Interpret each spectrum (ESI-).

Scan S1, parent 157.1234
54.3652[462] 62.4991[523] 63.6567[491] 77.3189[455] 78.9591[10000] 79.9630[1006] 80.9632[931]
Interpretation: Ion formula probably C9H17O2-. Some main peaks are unassigned, so the spectrum may be mixed. The spectrum may be mixed. RT 17.6 min. Energy setting: 40.

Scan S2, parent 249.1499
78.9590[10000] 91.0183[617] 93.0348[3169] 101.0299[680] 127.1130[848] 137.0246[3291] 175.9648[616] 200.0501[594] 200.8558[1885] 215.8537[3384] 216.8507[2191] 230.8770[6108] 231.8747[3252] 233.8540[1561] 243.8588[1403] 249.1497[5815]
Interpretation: C15H21O3-; most likely C15H22O3 as [M-H]-. No structure assigned. Some main peaks are unassigned, so the spectrum may be mixed. The spectrum may be mixed. RT 17.3 min. Energy setting: 40.

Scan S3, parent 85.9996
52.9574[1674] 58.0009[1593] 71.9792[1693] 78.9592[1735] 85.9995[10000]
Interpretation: Reads as inorganic or metal-containing ion. (p = 0.65). RT 17.5 min. Energy setting: 40.

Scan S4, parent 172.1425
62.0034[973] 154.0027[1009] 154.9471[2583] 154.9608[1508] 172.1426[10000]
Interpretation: Ion formula probably C10H19O2-. What was isolated is the M+1 isotope of that ion. RT 17.4 min. Energy setting: 40.

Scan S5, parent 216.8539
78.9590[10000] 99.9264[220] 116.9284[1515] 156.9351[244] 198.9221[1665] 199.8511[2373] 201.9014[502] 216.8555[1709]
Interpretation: Reads as inorganic or metal-containing ion. (p = 0.80) The spectrum may be mixed. RT 17.5 min. Energy setting: 40.

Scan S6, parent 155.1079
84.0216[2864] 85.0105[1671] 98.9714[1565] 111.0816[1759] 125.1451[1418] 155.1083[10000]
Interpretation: C9H15O2-; most likely C9H16O2 as [M-H]-. No structure assigned. RT 17.4 min. Energy setting: 40.

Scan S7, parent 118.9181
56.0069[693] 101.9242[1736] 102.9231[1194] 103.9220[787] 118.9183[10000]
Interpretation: Reads as inorganic or metal-containing ion. (p = 0.65) The spectrum may be mixed. RT 17.5 min. Energy setting: 40.

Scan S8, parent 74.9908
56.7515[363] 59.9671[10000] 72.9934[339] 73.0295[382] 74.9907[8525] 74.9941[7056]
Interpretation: C2H3OS-; most likely C2H4OS as [M-H]-. No structure assigned. (p = 0.88) The spectrum may be mixed. RT 17.3 min. Energy setting: 40.
Structure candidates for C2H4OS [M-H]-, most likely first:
  Thioacetic acid, CC(=O)S 0.49
  not listed 0.51

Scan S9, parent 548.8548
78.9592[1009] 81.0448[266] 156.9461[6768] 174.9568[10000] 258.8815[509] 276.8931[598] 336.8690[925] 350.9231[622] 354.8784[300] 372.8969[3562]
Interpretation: Reads as inorganic or metal-containing ion. (p = 0.80) The spectrum may be mixed. RT 17.5 min. Energy setting: 40.

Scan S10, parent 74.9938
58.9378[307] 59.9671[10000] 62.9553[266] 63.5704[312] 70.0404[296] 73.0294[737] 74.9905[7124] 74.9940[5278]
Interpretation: Reads as inorganic or metal-containing ion. (p = 0.65) The spectrum may be mixed. RT 17.5 min. Energy setting: 40.

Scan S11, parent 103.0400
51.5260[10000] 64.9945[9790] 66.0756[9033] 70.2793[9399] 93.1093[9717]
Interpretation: Ion formula probably C4H7O3-. Some main peaks are unassigned, so the spectrum may be mixed. RT 17.6 min. Energy setting: 40.

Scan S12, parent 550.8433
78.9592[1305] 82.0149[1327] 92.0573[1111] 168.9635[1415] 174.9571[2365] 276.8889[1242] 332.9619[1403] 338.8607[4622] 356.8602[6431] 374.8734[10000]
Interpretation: Reads as inorganic or metal-containing ion. (p = 0.80). RT 17.6 min. Energy setting: 40.

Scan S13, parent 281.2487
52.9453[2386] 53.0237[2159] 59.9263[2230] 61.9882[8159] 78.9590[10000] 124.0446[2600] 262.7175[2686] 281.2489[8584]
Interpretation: Ion formula probably C18H33O2-. Some main peaks are unassigned, so the spectrum may be mixed. RT 17.4 min. Energy setting: 40.

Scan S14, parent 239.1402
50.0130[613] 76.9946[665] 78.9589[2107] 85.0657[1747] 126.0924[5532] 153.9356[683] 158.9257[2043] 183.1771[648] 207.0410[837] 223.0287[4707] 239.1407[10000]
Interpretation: Ion formula probably C12H19N2O3-. RT 17.5 min. Energy setting: 40.

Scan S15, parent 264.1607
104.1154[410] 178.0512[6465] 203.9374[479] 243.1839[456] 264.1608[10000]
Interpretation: C15H22NO3-; most likely C15H23NO3 as [M-H]-. No structure assigned. (p = 0.83). RT 17.3 min. Energy setting: 40.
Annotated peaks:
  178.0512 = C9H8NO3-
  264.1608 = C15H22NO3- (precursor)

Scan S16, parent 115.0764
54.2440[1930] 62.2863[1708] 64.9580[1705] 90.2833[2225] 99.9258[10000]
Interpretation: The ion is C6H11O2-. A better scan would help confirm this. Some main peaks are unassigned, so the spectrum may be mixed. RT 17.4 min. Energy setting: 40.

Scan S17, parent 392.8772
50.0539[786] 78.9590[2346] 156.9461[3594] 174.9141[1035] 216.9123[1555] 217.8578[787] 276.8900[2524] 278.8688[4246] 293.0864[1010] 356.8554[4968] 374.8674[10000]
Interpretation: Reads as inorganic or metal-containing ion. (p = 0.80). RT 17.5 min. Energy setting: 40.

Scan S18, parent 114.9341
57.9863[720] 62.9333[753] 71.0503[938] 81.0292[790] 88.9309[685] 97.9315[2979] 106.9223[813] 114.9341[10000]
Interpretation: Reads as inorganic or metal-containing ion. (p = 0.65) The spectrum may be mixed. RT 17.7 min. Energy setting: 40.

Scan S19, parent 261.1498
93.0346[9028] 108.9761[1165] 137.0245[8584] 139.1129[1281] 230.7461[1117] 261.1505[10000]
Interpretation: Tentatively Homosalate, CC1CC(OC(=O)c2ccccc2O)CC(C)(C)C1 or a related isomer (C16H22O3, [M-H]-). Class: Benzene and substituted derivatives. (p = 0.52). RT 17.4 min. Energy setting: 40.
Annotated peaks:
  93.0346 = C6H5O-
  137.0245 = C7H5O3-
  139.1129 = C9H15O-
  261.1505 = C16H21O3- (precursor)
Structure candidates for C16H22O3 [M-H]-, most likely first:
  Homosalate, CC1CC(OC(=O)c2ccccc2O)CC(C)(C)C1 0.46
  not listed 0.54

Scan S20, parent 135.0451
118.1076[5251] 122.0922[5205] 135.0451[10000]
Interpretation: The ion is C8H7O2-. A better scan would help confirm this. The spectrum may be mixed. RT 17.7 min. Energy setting: 40.

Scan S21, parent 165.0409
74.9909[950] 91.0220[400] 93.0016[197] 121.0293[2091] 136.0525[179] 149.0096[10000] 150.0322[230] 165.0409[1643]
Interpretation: Formula candidates: C6H13OS2- (score 0.59, explains 63%). If C6H13OS2-: main product ions: 149.0096 C5H9OS2-, 91.0220 C3H7OS-, 74.9909 C2H3OS-. RT 17.6 min. Energy setting: 40.

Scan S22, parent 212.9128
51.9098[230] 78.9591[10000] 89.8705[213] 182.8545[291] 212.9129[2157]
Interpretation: Reads as inorganic or metal-containing ion. (p = 0.65). RT 17.6 min. Energy setting: 40.

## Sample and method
Instrument: Thermo Q Exactive HF-X Orbitrap
Study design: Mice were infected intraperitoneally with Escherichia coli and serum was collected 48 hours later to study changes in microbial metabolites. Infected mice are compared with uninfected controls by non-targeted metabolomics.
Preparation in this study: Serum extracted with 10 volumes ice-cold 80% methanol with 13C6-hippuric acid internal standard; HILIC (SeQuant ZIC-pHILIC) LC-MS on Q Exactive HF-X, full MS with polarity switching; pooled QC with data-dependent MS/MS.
Method: negative ion data-dependent MS/MS
Run type: pooled QC
This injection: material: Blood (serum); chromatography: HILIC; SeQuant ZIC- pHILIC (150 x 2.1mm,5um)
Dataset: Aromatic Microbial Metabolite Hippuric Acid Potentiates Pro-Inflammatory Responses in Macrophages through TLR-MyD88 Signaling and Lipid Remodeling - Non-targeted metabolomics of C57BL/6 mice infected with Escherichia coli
